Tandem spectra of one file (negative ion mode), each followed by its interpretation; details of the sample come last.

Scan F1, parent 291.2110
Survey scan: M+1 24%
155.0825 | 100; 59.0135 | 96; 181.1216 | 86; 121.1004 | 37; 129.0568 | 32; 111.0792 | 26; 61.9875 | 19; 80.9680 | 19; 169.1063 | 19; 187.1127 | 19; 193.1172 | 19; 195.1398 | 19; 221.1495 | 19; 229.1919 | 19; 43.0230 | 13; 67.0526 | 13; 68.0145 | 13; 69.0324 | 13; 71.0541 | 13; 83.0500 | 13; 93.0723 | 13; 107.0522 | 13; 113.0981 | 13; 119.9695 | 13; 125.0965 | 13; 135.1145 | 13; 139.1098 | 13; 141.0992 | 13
No confident match or formula.

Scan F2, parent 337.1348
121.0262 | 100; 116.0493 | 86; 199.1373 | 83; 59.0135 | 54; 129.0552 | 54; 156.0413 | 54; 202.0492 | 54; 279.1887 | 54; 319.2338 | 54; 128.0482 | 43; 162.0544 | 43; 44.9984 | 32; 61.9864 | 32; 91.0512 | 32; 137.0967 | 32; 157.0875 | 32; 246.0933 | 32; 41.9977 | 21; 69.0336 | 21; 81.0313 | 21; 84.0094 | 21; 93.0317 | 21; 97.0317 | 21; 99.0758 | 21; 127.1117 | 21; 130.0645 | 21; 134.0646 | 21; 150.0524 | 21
Unknown. The spectrum may be mixed.

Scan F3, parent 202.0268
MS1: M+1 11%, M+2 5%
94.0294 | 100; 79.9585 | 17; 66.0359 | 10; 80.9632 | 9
Tentative formulas, best first: C8H9ClNO3- 0.29.

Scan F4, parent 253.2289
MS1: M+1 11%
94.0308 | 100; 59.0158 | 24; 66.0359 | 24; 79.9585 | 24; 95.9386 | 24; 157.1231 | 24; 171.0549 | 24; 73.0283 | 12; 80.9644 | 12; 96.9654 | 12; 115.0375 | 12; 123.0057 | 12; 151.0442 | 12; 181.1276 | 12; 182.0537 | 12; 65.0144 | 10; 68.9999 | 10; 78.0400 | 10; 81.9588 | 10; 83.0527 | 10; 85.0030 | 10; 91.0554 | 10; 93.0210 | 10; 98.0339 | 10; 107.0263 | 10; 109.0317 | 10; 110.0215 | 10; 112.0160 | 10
Not annotated.

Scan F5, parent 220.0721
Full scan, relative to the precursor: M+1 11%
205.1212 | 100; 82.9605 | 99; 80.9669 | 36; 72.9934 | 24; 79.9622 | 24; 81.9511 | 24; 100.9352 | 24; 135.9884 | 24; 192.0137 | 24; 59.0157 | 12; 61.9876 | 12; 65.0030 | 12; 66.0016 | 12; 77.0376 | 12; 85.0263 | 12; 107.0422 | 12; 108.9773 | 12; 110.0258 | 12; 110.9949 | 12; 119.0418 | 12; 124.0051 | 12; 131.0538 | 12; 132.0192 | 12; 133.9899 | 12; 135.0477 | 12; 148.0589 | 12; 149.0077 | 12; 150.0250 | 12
No annotation.

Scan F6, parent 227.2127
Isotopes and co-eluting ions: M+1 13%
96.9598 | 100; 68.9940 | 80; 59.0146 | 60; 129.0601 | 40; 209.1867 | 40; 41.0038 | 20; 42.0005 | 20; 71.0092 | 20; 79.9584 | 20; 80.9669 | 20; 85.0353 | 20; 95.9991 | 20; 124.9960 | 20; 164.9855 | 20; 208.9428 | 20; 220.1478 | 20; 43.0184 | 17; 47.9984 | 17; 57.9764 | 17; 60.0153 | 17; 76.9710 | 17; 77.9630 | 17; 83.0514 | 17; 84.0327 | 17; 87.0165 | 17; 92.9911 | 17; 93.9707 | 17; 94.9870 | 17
No annotation.

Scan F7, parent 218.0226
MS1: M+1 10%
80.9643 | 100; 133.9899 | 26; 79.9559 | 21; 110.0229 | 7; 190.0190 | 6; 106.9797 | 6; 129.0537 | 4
C6H8N3O4S-; most likely C6H9N3O4S as [M-H]-. No structure assigned.
Annotated peaks: m/z 80.9643 HO3S- loss of C6H7N3O

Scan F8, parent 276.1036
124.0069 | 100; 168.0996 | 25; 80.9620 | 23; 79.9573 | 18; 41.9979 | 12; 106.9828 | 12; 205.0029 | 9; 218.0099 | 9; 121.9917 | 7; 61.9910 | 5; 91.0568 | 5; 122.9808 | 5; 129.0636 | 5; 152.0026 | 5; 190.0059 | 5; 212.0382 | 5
Tentative formulas, best first: C10H18N3O4S- 0.26.

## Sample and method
Species: Haliotis discus hannai
Acquired on: ABI Sciex 5600 TripleTOF
Treatment: 31 °C acute heat for 3 hours
Acclimation: 30 °C for 62 days
Material: hepatopancreas
Method: negative ion mode, HILIC
Sample: heat exposure: group H exposure to 31°C for 3hours; chromatography: HILIC; Acquity UPLC BEH Amide (100 x 2.1mm, 1.7µm)
Study: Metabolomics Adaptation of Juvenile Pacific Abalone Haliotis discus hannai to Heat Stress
